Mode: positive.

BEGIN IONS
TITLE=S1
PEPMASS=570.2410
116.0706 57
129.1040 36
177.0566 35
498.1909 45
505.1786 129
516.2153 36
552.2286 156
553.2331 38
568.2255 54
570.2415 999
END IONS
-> Small ions: 116.0706 C5H10NO2+. Formula: undetermined. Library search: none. RT = 3.8 min

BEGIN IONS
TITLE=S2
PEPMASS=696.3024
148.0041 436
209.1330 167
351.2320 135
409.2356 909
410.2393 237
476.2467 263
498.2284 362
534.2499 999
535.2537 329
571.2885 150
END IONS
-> Ion formula probably C32H51NNaO12S+. Confidence 0.69. RT = 4.0 min.
Structure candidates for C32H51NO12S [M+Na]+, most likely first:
0.12 CC(CCC(=O)NCCS(=O)(=O)O)C1CCC2C3C(O)CC4=CC(=O)CCC4(C)C3CC(OC3OC(CO)C(O)C(O)C3O)C12C (in silico)
0.03 CC(CCC(=O)NCCS(=O)(=O)O)C1CCC2C3C(OC4OC(CO)C(O)C(O)C4O)CC4=CC(=O)CCC4(C)C3CC(O)C12C (in silico)
0.85 other
Peak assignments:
571.2885 = C30H44NaO9+ (loss of C2H7NO3S)
534.2499 = C26H41NNaO7S+ (loss of C6H10O5)
498.2284 = C26H37NNaO5S+ (loss of C6H14O7)
409.2356 = C24H34NaO4+
148.0041 = C2H7NNaO3S+

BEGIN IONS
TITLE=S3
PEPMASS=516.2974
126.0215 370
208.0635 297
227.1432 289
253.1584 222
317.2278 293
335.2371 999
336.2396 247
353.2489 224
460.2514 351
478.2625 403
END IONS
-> Likely Taurocholic acid, CC(CCC(=O)NCCS(=O)(=O)O)C1CCC2C3C(O)CC4CC(O)CCC4(C)C3CC(O)C12C or a close isomer (C26H45NO7S, [M+H]+). Class: Steroids and steroid derivatives. Confidence 0.82. RT = 4.3 min.
Structure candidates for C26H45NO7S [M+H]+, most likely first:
0.06 Taurocholic acid, CC(CCC(=O)NCCS(=O)(=O)O)C1CCC2C3C(O)CC4CC(O)CCC4(C)C3CC(O)C12C
0.06 CC(CCC(=O)NCCS(=O)(=O)O)C1CCC2C3(O)CCC4CC(O)CCC4(C)C3CC(O)C12C
0.06 CC(CCC(=O)O)C1CCC2C3C(O)CC4CC(O)CC(S(=O)(=O)CCN)C4(C)C3CC(O)C12C
0.82 other
Peak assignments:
335.2371 = C24H31O+ (loss of C2H15NO6S)
253.1584 = C18H21O+
227.1432 = C16H19O+
208.0635 = C7H14NO4S+
126.0215 = C2H8NO3S+

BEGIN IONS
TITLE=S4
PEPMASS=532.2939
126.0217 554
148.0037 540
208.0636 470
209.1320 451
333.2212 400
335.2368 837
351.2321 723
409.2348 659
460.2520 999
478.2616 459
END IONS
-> Ion C26H46NO8S+, likely [M+H]+ of C26H45NO8S; structure open. Class: Steroids and steroid derivatives. Confidence 0.72. RT = 4.2 min.
Structure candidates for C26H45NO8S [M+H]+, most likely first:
0.09 CC(CCC(=O)NCCS(=O)(=O)O)C1CCC2C3C(O)CC4C(O)C(O)CCC4(C)C3CC(O)C12C
0.06 CC(CCC(=O)NCCS(=O)(=O)O)C1CCC2(O)C3C(O)CC4CC(O)CC(O)C4(C)C3CCC12C
0.04 CC(CCC(=O)NCCS(=O)(=O)O)C1CCC2C3C(O)C(O)C4CC(O)CCC4(C)C3CC(O)C12C (in silico)
0.81 other
Peak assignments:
478.2616 = C26H40NO5S+ (loss of 3 H2O)
460.2520 = C26H38NO4S+ (loss of H8O4)
351.2321 = C24H31O2+ (loss of C2H15NO6S)
335.2368 = C24H31O+ (loss of C2H15NO7S)
333.2212 = C24H29O+ (loss of C2H17NO7S)
209.1320 = C16H17+
208.0636 = C7H14NO4S+
126.0217 = C2H8NO3S+

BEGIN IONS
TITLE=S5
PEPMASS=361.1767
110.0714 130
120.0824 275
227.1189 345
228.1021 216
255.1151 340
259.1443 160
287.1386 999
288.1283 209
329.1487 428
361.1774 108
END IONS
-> Small ions: 110.0714 C5H8N3+. Formula: undetermined. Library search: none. RT = 3.5 min

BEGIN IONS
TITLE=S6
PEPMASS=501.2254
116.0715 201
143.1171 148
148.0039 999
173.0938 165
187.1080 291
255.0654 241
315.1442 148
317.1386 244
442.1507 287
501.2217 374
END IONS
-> Neutral losses: C3H9N to 442.1507. Formula: undetermined. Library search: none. RT = 3.6 min

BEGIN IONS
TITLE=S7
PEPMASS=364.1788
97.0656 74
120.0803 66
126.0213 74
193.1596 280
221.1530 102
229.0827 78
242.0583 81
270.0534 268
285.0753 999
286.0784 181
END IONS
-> Small ions: 120.0803 C8H10N+. Formula: undetermined. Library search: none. RT = 3.6 min

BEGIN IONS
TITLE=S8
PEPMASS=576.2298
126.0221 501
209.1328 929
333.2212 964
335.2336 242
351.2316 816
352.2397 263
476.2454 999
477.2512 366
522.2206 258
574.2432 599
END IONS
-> Ion formula probably C26H42NO9S2+. Confidence 0.69. RT = 3.8 min.
Peak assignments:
522.2206 = C23H40NO8S2+ (loss of C3H2O)
476.2454 = C26H38NO5S+ (loss of H4O4S)
352.2397 = C24H32O2+•
351.2316 = C24H31O2+
333.2212 = C24H29O+
209.1328 = C16H17+
126.0221 = C2H8NO3S+

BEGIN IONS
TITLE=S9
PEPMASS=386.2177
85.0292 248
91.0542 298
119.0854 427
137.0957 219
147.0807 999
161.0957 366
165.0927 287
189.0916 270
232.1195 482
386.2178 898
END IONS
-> Ion C19H32NO7+, likely [M+H]+ of C19H31NO7; structure open. Confidence 0.80. RT = 3.5 min.
Peak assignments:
386.2178 = C19H32NO7+ precursor
189.0916 = C12H13O2+ (loss of C7H19NO5)
161.0957 = C11H13O+
147.0807 = C10H11O+
137.0957 = C9H13O+
119.0854 = C9H11+
91.0542 = C7H7+
85.0292 = C4H5O2+

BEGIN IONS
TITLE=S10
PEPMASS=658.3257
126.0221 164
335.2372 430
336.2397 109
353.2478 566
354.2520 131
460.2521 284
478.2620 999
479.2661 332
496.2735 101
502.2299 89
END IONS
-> Ion C32H52NO11S+, likely [M+H]+ of C32H51NO11S; structure open. Class: Steroids and steroid derivatives. Confidence 0.87. RT = 4.4 min.
Structure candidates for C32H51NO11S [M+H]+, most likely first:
0.15 CC(CCC(=O)NCCS(=O)(=O)O)C1CCC2C3C(OC4OC(CO)C(O)C(O)C4O)CC4=CC(=O)CCC4(C)C3CCC12C (in silico)
0.85 other
Peak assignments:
502.2299 = C23H36NO11+ (loss of C9H16S)
496.2735 = C26H42NO6S+ (loss of C6H10O5)
478.2620 = C26H40NO5S+ (loss of C6H12O6)
460.2521 = C26H38NO4S+ (loss of C6H14O7)
353.2478 = C24H33O2+
335.2372 = C24H31O+
126.0221 = C2H8NO3S+

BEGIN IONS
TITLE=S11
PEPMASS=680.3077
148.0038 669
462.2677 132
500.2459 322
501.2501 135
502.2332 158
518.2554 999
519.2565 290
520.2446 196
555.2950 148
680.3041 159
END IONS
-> Ion formula probably C32H51NNaO11S+. Confidence 0.69. RT = 4.4 min.
Peak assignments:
680.3041 = C32H51NNaO11S+ precursor
555.2950 = C27H48NaO8S+ (loss of C5H3NO3)
518.2554 = C26H41NNaO6S+ (loss of C6H10O5)

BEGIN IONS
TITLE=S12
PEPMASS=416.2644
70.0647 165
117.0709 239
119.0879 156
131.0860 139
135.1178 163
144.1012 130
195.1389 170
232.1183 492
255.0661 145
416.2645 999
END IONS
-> Ion formula probably C21H38NO7+. Confidence 0.56. RT = 3.4 min.
Peak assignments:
416.2645 = C21H38NO7+ precursor
232.1183 = C10H18NO5+ (loss of C11H20O2)
195.1389 = C12H19O2+
144.1012 = C7H14NO2+
135.1178 = C10H15+
131.0860 = C10H11+
117.0709 = C9H9+
70.0647 = C4H8N+

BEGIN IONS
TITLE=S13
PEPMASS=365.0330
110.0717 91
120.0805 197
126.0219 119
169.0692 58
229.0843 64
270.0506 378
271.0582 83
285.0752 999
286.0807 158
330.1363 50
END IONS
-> Neutral losses: SO3 to 285.0752. Small ions: 120.0805 C8H10N+, 110.0717 C5H8N3+. Often a marker: 120.0805 (phenylalanine immonium); isomers are possible. Formula: undetermined. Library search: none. RT = 3.7 min

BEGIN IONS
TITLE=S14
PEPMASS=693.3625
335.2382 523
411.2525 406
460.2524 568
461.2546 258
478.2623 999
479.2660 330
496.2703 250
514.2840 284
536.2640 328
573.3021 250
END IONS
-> Ion formula probably C32H57N2O12S+. Confidence 0.58. RT = 4.3 min.
Peak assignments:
573.3021 = C27H45N2O11+ (loss of C5H12OS)
536.2640 = C25H44O10S+•
514.2840 = C26H44NO7S+ (loss of C6H13NO5)
496.2703 = C29H38NO6+ (loss of C3H19NO6S)
411.2525 = C18H39N2O6S+
335.2382 = C24H31O+

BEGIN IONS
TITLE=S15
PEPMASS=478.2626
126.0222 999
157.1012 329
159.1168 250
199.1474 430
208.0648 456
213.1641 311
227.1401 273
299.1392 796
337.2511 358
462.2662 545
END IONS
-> Tentatively CC(CCC(=O)NCCS(=O)(=O)O)C1CCC2C3C(O)CC4CC(=O)CCC4(C)C3CC(O)C12C or a related isomer (C26H43NO7S, [M+H-2H2O]+). Confidence 0.56. RT = 4.1 min.
Peak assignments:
213.1641 = C16H21+
208.0648 = C7H14NO4S+
199.1474 = C15H19+
159.1168 = C12H15+
157.1012 = C12H13+
126.0222 = C2H8NO3S+

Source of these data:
Source: Acinonyx jubatus
MS platform: maXis
Study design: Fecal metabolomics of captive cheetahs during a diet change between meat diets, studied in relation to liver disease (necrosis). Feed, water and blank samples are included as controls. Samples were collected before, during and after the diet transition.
Sample: health: healthy; material: feces; treatment: original diet (Special Beef); method: C18 positive ESI maXis
Project: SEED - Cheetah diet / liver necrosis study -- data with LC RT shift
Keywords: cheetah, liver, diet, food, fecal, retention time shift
